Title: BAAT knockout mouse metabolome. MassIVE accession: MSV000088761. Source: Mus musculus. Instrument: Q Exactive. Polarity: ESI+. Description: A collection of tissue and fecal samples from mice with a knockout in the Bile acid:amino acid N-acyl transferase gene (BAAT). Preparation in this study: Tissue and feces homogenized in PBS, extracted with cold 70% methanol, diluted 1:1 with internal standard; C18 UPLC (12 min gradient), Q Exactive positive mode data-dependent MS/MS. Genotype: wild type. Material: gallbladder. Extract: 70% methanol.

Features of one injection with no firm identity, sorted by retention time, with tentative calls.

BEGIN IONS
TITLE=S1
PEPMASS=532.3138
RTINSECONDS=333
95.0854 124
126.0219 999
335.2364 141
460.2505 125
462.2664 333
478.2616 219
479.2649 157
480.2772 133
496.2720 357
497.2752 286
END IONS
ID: C26H47N2O7S+; most likely C26H43NO7S as [M+NH4]+. No structure assigned. What was isolated is the M+1 isotope of that ion. Confidence 0.87.

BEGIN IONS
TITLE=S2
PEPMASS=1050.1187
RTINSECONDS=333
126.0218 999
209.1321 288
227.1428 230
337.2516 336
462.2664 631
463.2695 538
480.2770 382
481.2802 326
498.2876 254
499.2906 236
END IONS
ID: Unassigned.

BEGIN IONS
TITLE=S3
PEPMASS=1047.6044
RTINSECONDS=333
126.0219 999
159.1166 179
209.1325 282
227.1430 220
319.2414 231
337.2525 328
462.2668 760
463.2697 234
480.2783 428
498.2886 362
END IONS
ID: Small ions: 159.1166 C12H15+.

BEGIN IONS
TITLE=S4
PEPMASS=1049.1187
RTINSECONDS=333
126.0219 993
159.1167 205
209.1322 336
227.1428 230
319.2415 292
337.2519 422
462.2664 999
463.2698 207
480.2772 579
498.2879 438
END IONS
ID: Small ions: 159.1167 C12H15+.

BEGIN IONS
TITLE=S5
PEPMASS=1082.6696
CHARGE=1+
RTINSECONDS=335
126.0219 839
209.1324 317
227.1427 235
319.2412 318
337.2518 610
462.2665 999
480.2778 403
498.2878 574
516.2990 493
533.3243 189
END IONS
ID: Unknown.

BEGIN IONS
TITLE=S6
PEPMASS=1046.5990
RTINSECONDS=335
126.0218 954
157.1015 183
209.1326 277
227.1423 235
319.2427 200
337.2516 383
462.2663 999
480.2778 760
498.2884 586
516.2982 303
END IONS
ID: Small ions: 157.1015 C12H13+.

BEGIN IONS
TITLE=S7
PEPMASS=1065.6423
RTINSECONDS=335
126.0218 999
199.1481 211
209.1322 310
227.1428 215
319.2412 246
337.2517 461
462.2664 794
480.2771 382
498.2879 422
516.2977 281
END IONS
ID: No annotation.

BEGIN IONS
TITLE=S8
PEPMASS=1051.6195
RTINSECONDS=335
126.0219 999
128.0177 272
209.1321 336
337.2518 307
462.2664 336
463.2704 454
464.2689 306 C22H44NO5P2+
480.2766 242
481.2792 225
482.2772 236
END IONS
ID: A weak lead: LPS 18:0, C24H48NO9P, [2M+H]+. This ion alone may not settle the call. Confidence 0.63.

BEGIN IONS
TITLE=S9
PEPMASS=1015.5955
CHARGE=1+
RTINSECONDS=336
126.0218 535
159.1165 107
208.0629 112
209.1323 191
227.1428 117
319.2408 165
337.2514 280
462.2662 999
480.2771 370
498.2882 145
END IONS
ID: Small ions: 159.1165 C12H15+.

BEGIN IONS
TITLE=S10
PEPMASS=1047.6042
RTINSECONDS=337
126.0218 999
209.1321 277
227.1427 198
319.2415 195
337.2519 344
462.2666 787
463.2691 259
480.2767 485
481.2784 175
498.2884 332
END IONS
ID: Unassigned.

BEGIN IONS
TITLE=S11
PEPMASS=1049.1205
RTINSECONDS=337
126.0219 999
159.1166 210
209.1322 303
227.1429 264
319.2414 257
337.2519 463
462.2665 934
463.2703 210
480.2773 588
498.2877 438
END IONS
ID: Small ions: 159.1166 C12H15+.

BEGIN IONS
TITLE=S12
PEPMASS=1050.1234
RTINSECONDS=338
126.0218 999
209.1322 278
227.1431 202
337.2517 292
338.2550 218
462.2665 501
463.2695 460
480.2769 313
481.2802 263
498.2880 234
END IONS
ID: Not annotated.

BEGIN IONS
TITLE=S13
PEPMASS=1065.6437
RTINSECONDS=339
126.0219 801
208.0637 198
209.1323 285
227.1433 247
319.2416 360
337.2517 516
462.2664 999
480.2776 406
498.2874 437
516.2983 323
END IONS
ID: Unassigned.

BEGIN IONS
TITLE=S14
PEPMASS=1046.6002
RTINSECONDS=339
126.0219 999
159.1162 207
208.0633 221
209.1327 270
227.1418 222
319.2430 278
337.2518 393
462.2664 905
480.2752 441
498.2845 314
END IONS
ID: Small ions: 159.1162 C12H15+.

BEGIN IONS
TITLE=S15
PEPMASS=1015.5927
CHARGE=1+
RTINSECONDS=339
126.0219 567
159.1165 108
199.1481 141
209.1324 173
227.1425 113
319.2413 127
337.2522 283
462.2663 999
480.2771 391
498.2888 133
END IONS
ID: Small ions: 159.1165 C12H15+.

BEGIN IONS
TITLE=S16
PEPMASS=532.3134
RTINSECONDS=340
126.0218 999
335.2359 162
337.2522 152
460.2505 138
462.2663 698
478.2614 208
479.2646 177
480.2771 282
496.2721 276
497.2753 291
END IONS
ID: C26H47N2O7S+; most likely C26H43NO7S as [M+NH4]+. No structure assigned. What was isolated is the M+1 isotope of that ion. Confidence 0.88.

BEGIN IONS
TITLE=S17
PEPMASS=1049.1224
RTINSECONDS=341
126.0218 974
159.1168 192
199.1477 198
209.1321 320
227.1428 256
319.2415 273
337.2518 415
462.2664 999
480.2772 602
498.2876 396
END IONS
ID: Small ions: 159.1168 C12H15+.

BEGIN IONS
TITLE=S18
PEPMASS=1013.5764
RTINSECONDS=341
126.0219 716 C2H8NO3S+
208.0635 136 C7H14NO4S+
209.1322 232
213.1634 136 C16H21+
227.1428 190 C16H19O+
319.2397 138
337.2527 292
462.2670 999 C26H40NO4S+
480.2788 381
498.2870 168
END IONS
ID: Tentative composition C52H89N2O13S2+. This ion alone may not settle the call. Confidence 0.86.

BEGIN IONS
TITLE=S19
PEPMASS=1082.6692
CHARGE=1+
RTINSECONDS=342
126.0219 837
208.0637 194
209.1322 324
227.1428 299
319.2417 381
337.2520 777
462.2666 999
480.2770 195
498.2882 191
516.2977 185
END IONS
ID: Unknown.

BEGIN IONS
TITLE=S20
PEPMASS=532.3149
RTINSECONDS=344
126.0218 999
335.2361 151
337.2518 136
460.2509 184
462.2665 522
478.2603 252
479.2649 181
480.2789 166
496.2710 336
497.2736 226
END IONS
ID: C26H47N2O7S+; most likely C26H43NO7S as [M+NH4]+. No structure assigned. Class: Steroids and steroid derivatives. What was isolated is the M+1 isotope of that ion. Confidence 0.78.

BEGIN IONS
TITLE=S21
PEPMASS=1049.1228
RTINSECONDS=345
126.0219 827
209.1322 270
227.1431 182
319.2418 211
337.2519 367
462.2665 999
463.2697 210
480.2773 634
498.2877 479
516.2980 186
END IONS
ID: No annotation.

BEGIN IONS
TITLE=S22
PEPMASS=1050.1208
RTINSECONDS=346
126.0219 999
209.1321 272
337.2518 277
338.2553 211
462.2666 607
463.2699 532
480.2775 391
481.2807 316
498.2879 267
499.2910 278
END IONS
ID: No confident match or formula.

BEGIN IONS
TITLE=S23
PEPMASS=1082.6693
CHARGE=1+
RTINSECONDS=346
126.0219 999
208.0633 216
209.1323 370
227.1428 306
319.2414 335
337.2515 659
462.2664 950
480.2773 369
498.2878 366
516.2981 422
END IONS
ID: Unassigned.

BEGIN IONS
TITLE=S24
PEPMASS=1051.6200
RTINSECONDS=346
126.0218 999
209.1324 342
227.1431 243
337.2514 324 C24H33O+
462.2654 587
463.2691 544
464.2678 469 C22H44NO5P2+
480.2770 333
481.2791 351
482.2755 336 C25H40NO8+
END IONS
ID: A weak lead: LPS 18:0, C24H48NO9P, [2M+H]+. This ion alone may not settle the call. Confidence 0.63.

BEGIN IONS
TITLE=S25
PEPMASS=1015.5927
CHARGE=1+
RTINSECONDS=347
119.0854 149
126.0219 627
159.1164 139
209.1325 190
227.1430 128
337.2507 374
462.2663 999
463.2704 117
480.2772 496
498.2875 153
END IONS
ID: Small ions: 159.1164 C12H15+, 119.0854 C9H11+.

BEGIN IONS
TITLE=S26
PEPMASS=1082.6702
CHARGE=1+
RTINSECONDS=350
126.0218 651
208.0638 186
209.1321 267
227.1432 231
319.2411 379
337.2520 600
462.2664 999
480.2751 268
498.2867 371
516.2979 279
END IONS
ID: Unassigned.

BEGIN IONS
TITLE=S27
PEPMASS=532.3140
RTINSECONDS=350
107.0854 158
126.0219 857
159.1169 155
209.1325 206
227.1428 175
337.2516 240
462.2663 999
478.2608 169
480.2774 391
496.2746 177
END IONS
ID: Tentative composition C26H47N2O7S+. What was isolated is the M+1 isotope of that ion. Confidence 0.65.

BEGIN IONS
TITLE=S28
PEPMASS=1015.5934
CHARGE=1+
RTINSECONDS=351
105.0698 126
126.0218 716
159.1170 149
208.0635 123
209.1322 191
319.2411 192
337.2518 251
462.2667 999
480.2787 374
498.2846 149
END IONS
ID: Small ions: 159.1170 C12H15+, 105.0698 C8H9+.

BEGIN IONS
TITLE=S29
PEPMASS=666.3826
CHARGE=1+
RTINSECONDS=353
95.0857 193 C7H11+
107.0857 178 C8H11+
119.0860 136 C9H11+
121.1012 140 C9H13+
145.1015 145 C11H13+
147.1172 132 C11H15+
159.1171 129 C12H15+
173.1330 155 C13H17+
455.3164 136 C29H43O4+
473.3265 999 C29H45O5+
END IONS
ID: C35H56NO11+; most likely C35H52O11 as [M+NH4]+. No structure assigned. Confidence 0.83.

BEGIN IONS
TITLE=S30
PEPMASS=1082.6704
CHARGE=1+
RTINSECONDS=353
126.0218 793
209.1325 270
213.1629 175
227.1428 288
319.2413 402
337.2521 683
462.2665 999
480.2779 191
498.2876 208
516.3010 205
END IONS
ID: No confident match or formula.

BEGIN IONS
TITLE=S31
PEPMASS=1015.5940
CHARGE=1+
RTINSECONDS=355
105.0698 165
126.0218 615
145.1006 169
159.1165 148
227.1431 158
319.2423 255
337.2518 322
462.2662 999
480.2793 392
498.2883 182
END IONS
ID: Small ions: 159.1165 C12H15+, 145.1006 C11H13+, 105.0698 C8H9+.

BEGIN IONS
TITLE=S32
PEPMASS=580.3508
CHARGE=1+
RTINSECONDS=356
69.0699 191 C5H9+
81.0698 252 C6H9+
95.0856 270 C7H11+
107.0856 195 C8H11+
145.1014 200 C11H13+
393.3149 656
411.3250 999
429.3360 839
447.3461 470
483.3664 226 C28H51O6+ (loss of H3NO3S)
END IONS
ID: C28H54NO9S+; most likely C28H50O9S as [M+NH4]+. No structure assigned. Confidence 0.92.

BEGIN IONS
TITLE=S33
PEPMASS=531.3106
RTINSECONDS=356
85.0283 182 C4H5O2+
95.0854 219 C7H11+
126.0218 999 C2H8NO3S+
145.0605 375 C5H9N2O3+
222.1844 225 C14H24NO+
335.2366 244
460.2502 316 C26H38NO4S+ (loss of H9NO3)
478.2605 472 C26H40NO5S+ (loss of 2 H2O + NH3)
496.2712 777 C26H42NO6S+ (loss of H2O + NH3)
514.2815 190 C26H44NO7S+ (loss of NH3)
END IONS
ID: C26H47N2O7S+; most likely C26H43NO7S as [M+NH4]+. No structure assigned. This scan alone may not settle the call. Confidence 0.78.
Candidates for C26H43NO7S [M+NH4]+, with the chance of each: CC(CCC(=O)NCCS(=O)(=O)O)C1CCC2C3C(=O)C(O)C4CC(O)CCC4(C)C3CCC12C (in silico), p=0.10; 7-oxo-taurodeoxycholate, CC(CCC(=O)NCCS(=O)(=O)O)C1CCC2C3C(=O)CC4CC(O)CCC4(C)C3CC(O)C12C, p=0.10; none of these, p=0.80

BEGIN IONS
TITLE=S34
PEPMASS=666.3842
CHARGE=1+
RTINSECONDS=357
95.0854 392 C7H11+
107.0855 296 C8H11+
119.0854 342 C9H11+
121.1009 405 C9H13+
133.1010 291 C10H13+
175.1480 270 C13H19+
177.1637 371 C13H21+
409.3091 757 C28H41O2+
427.3197 761 C28H43O3+
473.3243 999 C29H45O5+
END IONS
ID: C35H56NO11+; most likely C35H52O11 as [M+NH4]+. No structure assigned. Confidence 0.86.
